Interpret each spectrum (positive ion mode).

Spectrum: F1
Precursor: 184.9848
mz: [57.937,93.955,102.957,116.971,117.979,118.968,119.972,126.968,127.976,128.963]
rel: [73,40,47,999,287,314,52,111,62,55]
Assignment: Likely inorganic or metal-containing ion. tR 10.8 min.

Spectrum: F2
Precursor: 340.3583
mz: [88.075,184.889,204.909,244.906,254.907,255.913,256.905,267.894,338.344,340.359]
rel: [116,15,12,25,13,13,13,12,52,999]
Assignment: Ion formula C22H46NO+; adduct and structure open. A better scan would help confirm this. tR 9.5 min.

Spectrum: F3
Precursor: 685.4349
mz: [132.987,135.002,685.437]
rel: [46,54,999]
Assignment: Ion formula probably C42H63NaO4P+. This ion alone may not settle the call. tR 11.4 min.

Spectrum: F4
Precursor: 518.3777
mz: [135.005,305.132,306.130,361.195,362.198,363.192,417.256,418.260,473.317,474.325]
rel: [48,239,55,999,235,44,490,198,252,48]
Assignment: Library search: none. Ranked ion formulas (unconfirmed): C31H53NO3P+ (65% of fragment height). Mass differences fit C2H7N to 473.317. tR 9.3 min.

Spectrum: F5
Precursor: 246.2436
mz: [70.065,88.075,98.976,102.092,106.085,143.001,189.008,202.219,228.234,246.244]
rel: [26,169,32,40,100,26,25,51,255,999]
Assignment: Ion formula C14H32NO2+; adduct and structure open. A better scan would help confirm this. tR 4.5 min.

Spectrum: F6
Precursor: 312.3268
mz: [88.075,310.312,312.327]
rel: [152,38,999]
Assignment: Ion formula C20H42NO+; adduct and structure open. A better scan would help confirm this. tR 8.9 min.

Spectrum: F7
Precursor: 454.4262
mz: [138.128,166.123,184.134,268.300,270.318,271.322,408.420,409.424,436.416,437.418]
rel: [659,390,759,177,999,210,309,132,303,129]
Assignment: Ion formula C28H56NO3+; adduct and structure open. Class: Fatty Acyls. tR 9.2 min.
Fragment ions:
436.416 C28H54NO2+ (H2O lost)
408.420 C27H54NO+ (CH2O2 lost)
268.300 C18H38N+ (C10H18O3 lost)
184.134 C10H18NO2+
166.123 C10H16NO+
138.128 C9H16N+

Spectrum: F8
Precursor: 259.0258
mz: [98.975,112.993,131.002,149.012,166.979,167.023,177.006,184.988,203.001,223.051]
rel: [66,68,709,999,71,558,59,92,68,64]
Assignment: Likely metal adduct ion. tR 5.2 min.

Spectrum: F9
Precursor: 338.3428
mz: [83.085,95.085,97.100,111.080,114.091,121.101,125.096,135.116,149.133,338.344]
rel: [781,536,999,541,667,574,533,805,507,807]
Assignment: C22H44NO+; most likely C22H43NO as [M+H]+. No structure assigned. Class: Fatty Acyls. tR 9.3 min.
Fragment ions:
338.344 C22H44NO+ (precursor)
149.133 C11H17+ (C11H27NO lost)
135.116 C10H15+
125.096 C8H13O+
121.101 C9H13+
114.091 C6H12NO+
111.080 C7H11O+
97.100 C7H13+
95.085 C7H11+
83.085 C6H11+

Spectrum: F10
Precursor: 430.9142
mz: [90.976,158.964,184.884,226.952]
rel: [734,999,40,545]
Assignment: Likely inorganic or metal-containing ion. tR 12.1 min.

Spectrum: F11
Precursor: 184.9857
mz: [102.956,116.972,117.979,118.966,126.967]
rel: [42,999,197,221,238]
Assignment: Likely inorganic or metal-containing ion. tR 10.0 min.

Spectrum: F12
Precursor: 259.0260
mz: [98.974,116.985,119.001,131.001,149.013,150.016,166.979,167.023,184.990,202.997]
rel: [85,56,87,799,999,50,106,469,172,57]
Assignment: Likely metal adduct ion. tR 6.0 min.

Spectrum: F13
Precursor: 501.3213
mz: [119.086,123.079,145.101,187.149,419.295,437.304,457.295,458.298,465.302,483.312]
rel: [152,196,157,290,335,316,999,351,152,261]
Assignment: C30H45O6+; most likely C30H44O6 as [M+H]+. No structure assigned. tR 4.2 min.
Fragment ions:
483.312 C30H43O5+ (H2O lost)
465.302 C30H41O4+ (2 H2O lost)
457.295 C28H41O5+ (C2H4O lost)
437.304 C29H41O3+ (CH2O2 + H2O lost)
419.295 C29H39O2+ (CH6O4 lost)
187.149 C14H19+
145.101 C11H13+
119.086 C9H11+

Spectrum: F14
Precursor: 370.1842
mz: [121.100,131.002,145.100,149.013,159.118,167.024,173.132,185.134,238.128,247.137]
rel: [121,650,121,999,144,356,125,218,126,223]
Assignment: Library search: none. No confident formula. Low-mass fragments fit 173.132 C13H17+, 145.100 C11H13+, 121.100 C9H13+. tR 4.8 min.

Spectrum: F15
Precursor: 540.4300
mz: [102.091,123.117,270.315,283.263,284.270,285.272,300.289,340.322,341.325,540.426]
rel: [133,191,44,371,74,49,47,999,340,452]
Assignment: C31H58NO6+; most likely C31H57NO6 as [M+H]+. No structure assigned. Class: Fatty Acyls. tR 7.4 min.
Candidates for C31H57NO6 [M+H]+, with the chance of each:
CCCCCCCCCCCCCCCC(=O)OCCN1C(C)(C)CC(OC(=O)CCC(=O)O)CC1(C)C (in silico) (0.23)
other (0.77)
Fragment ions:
540.426 C31H58NO6+ (precursor)
340.322 C21H42NO2+
300.289 C18H38NO2+
283.263 C18H35O2+
270.315 C18H40N+
123.117 C9H15+
102.091 C5H12NO+

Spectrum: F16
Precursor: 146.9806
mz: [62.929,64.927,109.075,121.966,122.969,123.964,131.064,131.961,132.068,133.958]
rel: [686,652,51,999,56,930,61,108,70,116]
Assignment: Likely inorganic or metal-containing ion. tR 12.1 min.

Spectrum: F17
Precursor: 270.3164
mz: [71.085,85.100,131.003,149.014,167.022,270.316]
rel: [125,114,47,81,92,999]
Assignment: Ion formula C18H40N+; adduct and structure open. tR 7.3 min.

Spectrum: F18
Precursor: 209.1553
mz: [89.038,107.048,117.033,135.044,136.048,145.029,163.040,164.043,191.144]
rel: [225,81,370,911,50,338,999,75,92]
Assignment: Ion formula C13H21O2+; adduct and structure open. A better scan would help confirm this. Some main peaks are unassigned, so the spectrum may be mixed. tR 4.1 min.

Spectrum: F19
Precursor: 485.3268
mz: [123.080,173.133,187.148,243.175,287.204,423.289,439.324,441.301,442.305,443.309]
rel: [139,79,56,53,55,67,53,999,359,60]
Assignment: C30H45O5+; most likely C30H44O5 as [M+H]+. No structure assigned. tR 5.6 min.
Candidates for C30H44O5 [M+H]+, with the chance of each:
CC1(C(=O)O)CCC2(C)CCC3(C)C(=CC(=O)C4C5(C)CCC(=O)OC(C)(C)C5CCC43C)C2C1 (0.09)
CC1(C(=O)O)CCC2(C)CCC3(C)C(CC(=O)C4C5(C)C=C(O)C(=O)C(C)(C)C5CCC43C)C2C1 (0.05)
other (0.86)
Fragment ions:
441.301 C28H41O4+ (C2H4O lost)
423.289 C28H39O3+ (C2H6O2 lost)
243.175 C17H23O+
187.148 C14H19+
173.133 C13H17+
123.080 C8H11O+

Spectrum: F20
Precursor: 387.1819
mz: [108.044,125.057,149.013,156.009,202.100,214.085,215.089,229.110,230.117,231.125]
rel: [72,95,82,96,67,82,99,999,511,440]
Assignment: Ion formula C22H27O6+; adduct and structure open. A better scan would help confirm this. tR 5.4 min.

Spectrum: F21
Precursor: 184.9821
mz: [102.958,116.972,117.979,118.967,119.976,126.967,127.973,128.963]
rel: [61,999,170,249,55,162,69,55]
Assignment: Likely inorganic or metal-containing ion. tR 12.0 min.

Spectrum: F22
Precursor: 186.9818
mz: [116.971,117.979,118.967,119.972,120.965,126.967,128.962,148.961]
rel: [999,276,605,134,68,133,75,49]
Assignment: Likely inorganic or metal-containing ion. tR 10.7 min.

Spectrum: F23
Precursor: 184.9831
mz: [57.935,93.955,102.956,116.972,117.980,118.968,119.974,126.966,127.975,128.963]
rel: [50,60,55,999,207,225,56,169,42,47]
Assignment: Likely inorganic or metal-containing ion. tR 11.4 min.

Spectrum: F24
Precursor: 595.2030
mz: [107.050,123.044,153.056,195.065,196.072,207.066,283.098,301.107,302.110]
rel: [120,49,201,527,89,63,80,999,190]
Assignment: C28H35O14+; most likely C28H34O14 as [M+H]+. No structure assigned. tR 4.1 min.
Fragment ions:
301.107 C17H17O5+
283.098 C17H15O4+
195.065 C10H11O4+
123.044 C7H7O2+
107.050 C7H7O+

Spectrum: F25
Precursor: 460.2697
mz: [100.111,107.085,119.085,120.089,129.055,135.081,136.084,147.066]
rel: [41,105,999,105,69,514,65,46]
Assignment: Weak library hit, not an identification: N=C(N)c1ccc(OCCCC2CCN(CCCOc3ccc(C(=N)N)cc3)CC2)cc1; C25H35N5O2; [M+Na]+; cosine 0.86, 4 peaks. No confident formula. Low-mass fragments fit 135.081 C9H11O+, 129.055 C6H9O3+, 119.085 C9H11+, 107.085 C8H11+. tR 5.8 min.

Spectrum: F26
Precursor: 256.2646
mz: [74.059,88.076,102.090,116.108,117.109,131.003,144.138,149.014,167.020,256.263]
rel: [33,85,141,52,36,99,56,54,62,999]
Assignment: Ion formula C16H34NO+; adduct and structure open. A better scan would help confirm this. tR 7.8 min.

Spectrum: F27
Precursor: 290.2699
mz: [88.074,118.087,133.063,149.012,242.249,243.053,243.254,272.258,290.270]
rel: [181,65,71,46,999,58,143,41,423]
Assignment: Ion formula probably C16H36NO3+. A better scan would help confirm this. tR 5.3 min.
Fragment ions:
290.270 C16H36NO3+ (precursor)
272.258 C16H34NO2+ (H2O lost)
242.249 C15H32NO+ (CH4O2 lost)
118.087 C5H12NO2+ (C11H24O lost)

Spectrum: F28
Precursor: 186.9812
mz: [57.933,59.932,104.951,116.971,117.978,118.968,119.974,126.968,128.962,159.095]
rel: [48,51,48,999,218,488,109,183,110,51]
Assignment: Likely inorganic or metal-containing ion. tR 11.1 min.

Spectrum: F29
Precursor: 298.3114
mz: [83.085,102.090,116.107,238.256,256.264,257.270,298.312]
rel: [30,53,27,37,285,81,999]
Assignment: C19H40NO+; most likely C19H39NO as [M+H]+. No structure assigned. tR 8.8 min.
Fragment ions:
298.312 C19H40NO+ (precursor)
256.264 C16H34NO+ (C3H6 lost)
116.107 C6H14NO+ (C13H26 lost)
83.085 C6H11+

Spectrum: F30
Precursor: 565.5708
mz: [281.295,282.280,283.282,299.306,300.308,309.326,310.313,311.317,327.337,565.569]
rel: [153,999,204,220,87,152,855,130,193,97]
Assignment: [M+H]+ of C36H72N2O2; probably N-[2-(hexadecanoylamino)ethyl]octadecanamide, CCCCCCCCCCCCCCCCCC(=O)NCCNC(=O)CCCCCCCCCCCCCCC or a near isomer. Class: Fatty Acyls. tR 9.8 min.
Candidates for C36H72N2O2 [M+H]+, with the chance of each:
N-[2-(hexadecanoylamino)ethyl]octadecanamide, CCCCCCCCCCCCCCCCCC(=O)NCCNC(=O)CCCCCCCCCCCCCCC (0.73)
other (0.27)
Fragment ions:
565.569 C36H73N2O2+ (precursor)
327.337 C20H43N2O+
309.326 C20H41N2+
299.306 C18H39N2O+
282.280 C18H36NO+
281.295 C18H37N2+

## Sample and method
Source: Malus domestica
Acquired on: maXis
Extract: ethanol-water (9:1)
Strain: Granny
Method: maXis Impact HD, C18, positive
Material: apple cider
